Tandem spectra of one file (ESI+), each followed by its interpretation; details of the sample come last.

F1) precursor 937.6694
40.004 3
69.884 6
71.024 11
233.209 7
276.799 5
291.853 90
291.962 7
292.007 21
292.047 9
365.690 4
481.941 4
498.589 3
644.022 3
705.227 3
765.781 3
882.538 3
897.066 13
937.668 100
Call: Best ion formula, uncertain: C59H94KO6+. Another ion of the same compound would help confirm this. Some main peaks are unassigned, so the spectrum may be mixed. Observed at 8.9 min.

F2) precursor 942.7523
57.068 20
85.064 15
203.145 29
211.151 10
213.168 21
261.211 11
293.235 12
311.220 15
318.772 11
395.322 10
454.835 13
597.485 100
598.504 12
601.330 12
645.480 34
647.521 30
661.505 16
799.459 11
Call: Likely formula C61H96O6 ([M+NH4]+, ion C61H100NO6+). Likely class: Glycerolipids. Observed at 9.0 min.
Peak formulas, by exact mass: 293.235 C18H31NO2+•; 311.220 C18H31O4+; 597.485 C39H65O4+; 598.504 C35H68NO6+; 647.521 C40H71O6+; 661.505 C43H67NO4+•

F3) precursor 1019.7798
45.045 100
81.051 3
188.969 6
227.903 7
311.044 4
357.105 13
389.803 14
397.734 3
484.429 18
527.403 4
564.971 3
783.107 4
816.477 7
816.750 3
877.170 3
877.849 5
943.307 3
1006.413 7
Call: Best ion formula, uncertain: C59H108N2O9P+. Observed at 9.0 min.
Peak formulas, by exact mass: 188.969 C4H2N2O5P+; 357.105 C11H22N2O9P+

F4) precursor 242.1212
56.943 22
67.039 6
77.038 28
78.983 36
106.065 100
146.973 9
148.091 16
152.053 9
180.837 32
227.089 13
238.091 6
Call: Best ion formula, uncertain: C12H20NO2S+. This scan alone may not settle the call. Observed at 9.0 min.
Peak formulas, by exact mass: 77.038 C6H5+ (C6H15NO2S lost); 106.065 C7H8N+ (C5H12O2S lost); 152.053 C8H10NS+ (C4H10O2 lost)

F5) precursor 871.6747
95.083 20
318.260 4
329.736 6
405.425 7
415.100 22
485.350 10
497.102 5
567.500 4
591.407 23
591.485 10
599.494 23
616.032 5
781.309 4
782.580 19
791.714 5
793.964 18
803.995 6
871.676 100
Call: Ion formula C55H92NaO6+; adduct and structure open. Another ion of the same compound would help confirm this. Observed at 9.1 min.

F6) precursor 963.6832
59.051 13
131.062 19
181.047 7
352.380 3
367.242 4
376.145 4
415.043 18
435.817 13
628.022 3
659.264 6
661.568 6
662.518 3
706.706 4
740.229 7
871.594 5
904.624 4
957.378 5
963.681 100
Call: Best ion formula, uncertain: C61H96KO6+. Another ion of the same compound would help confirm this. Observed at 9.1 min.

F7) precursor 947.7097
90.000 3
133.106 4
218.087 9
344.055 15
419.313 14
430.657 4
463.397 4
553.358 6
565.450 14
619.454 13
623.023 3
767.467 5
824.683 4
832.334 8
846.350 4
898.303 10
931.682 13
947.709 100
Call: Best ion formula, uncertain: C61H96NaO6+. Another ion of the same compound would help confirm this. Observed at 9.1 min.

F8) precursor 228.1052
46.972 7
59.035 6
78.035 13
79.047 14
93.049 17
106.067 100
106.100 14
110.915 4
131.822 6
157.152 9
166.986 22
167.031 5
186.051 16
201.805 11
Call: Ion formula C11H18NO2S+; adduct and structure open. This scan alone may not settle the call. Some main peaks are unassigned, so the spectrum may be mixed. Observed at 9.1 min.

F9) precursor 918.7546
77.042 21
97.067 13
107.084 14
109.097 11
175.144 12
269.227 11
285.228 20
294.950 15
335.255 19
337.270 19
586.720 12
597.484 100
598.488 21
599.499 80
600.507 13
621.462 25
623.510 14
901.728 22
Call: Ion formula C59H100NO6+; adduct and structure open. Observed at 9.2 min.

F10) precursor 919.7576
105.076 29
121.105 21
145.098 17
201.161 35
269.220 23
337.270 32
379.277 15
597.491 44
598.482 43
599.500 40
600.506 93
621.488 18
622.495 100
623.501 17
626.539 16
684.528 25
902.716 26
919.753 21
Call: Best ion formula, uncertain: C59H100NO6+. What was isolated is the M+1 isotope of that ion. Observed at 9.2 min.

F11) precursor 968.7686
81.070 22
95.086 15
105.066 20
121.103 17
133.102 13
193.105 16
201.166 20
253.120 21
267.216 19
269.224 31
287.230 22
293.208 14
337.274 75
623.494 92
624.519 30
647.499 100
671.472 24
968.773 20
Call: Ion formula C63H102NO6+; adduct and structure open. Observed at 9.2 min.

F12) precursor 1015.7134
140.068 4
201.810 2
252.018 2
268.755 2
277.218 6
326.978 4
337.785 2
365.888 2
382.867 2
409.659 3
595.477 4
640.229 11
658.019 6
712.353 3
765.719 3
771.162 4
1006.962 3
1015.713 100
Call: Best ion formula, uncertain: C65H100KO6+. Another ion of the same compound would help confirm this. Observed at 9.2 min.

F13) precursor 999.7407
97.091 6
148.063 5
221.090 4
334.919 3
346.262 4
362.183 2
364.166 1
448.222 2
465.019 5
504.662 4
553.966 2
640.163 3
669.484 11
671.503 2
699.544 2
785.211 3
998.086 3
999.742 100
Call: Best ion formula, uncertain: C65H100NaO6+. Observed at 9.2 min.

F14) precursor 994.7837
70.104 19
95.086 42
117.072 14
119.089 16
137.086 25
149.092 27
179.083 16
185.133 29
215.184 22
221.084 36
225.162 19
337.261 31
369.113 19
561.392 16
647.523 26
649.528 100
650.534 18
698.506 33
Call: Best ion formula, uncertain: C65H104NO6+. Observed at 9.2 min.
Peak formulas, by exact mass: 95.086 C7H11+; 185.133 C14H17+; 221.084 C15H11NO+•; 337.261 C20H35NO3+•; 369.113 C24H17O4+; 561.392 C37H53O4+; 647.523 C40H71O6+; 649.528 C39H71NO6+•

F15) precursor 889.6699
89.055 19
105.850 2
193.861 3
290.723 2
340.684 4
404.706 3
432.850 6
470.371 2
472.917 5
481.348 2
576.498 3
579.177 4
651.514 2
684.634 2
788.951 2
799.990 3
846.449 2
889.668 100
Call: Ion formula C55H94KO6+; adduct and structure open. Another ion of the same compound would help confirm this. Observed at 9.3 min.

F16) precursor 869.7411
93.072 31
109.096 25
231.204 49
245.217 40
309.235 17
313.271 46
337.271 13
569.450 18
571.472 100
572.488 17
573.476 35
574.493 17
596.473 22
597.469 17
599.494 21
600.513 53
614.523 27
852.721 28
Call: Ion formula C55H98NO6+; adduct and structure open. What was isolated is the M+1 isotope of that ion. Observed at 9.3 min.

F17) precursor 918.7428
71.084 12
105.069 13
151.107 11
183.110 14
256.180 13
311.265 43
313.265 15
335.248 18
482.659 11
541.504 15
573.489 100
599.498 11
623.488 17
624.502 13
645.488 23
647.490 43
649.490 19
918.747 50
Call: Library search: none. No formula scored well. Fragments with one fitting formula: 151.107 C5H15N2O3+, 105.069 C8H9+. Observed at 9.4 min.

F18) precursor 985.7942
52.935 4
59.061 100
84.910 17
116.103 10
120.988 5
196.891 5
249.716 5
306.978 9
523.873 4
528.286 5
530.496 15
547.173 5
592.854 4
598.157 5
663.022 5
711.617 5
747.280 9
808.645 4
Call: Best ion formula, uncertain: C63H105N2O6+. Another ion of the same compound would help confirm this. Observed at 9.4 min.
Peak formulas, by exact mass: 59.061 C2H7N2+; 711.617 C49H79N2O+; 808.645 C51H86NO6+ (C12H19N lost)

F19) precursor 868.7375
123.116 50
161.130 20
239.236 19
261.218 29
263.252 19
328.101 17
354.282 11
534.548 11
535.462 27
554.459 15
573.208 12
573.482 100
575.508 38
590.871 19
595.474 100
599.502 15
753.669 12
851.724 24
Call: Ion formula C55H98NO6+; adduct and structure open. Observed at 9.4 min.

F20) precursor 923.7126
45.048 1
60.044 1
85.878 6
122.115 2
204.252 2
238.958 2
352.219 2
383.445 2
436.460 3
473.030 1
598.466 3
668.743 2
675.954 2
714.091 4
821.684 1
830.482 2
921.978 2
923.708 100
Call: Best ion formula, uncertain: C59H96NaO6+. This scan alone may not settle the call. Observed at 9.4 min.

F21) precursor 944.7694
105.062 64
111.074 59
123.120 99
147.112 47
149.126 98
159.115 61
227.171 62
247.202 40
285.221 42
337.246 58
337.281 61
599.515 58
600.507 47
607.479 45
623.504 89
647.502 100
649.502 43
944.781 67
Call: Ion formula C61H102NO6+; adduct and structure open. Observed at 9.5 min.

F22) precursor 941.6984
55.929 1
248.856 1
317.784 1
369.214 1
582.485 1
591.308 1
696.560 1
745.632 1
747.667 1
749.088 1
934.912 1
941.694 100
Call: Ion formula C59H98KO6+; adduct and structure open. Another ion of the same compound would help confirm this. Observed at 9.5 min.

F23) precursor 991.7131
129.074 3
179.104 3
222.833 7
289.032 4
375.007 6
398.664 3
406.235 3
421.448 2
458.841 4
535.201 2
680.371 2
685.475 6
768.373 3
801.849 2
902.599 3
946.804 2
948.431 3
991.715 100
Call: Best ion formula, uncertain: C63H100KO6+. Another ion of the same compound would help confirm this. Observed at 9.5 min.

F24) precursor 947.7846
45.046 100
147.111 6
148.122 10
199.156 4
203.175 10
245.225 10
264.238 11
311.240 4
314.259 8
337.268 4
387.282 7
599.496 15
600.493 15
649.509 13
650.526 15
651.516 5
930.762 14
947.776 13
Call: Best ion formula, uncertain: C61H104NO6+. What was isolated is the M+1 isotope of that ion. Observed at 9.5 min.

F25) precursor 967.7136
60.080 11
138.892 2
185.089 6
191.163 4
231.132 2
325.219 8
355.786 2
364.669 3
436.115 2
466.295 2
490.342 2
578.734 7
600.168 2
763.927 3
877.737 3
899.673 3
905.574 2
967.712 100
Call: Ion formula C61H100KO6+; adduct and structure open. Another ion of the same compound would help confirm this. Observed at 9.6 min.

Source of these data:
Source: Mus musculus
Preparation in this study: Plasma lipidomics by CSH column LC-QTOF (Agilent 6530B), positive mode, MS/MS of pooled samples.
Method: CSH lipidomics, positive mode, MS/MS, Agilent 6530B QTOF
Strain: NOD
Material: plasma
Health: diabetic
Study: Metabolomics Workbench ST000075 - GNPS - Combined Metabolomics and Lipidomics of Type 1 Diabetes (QTOF)
MassIVE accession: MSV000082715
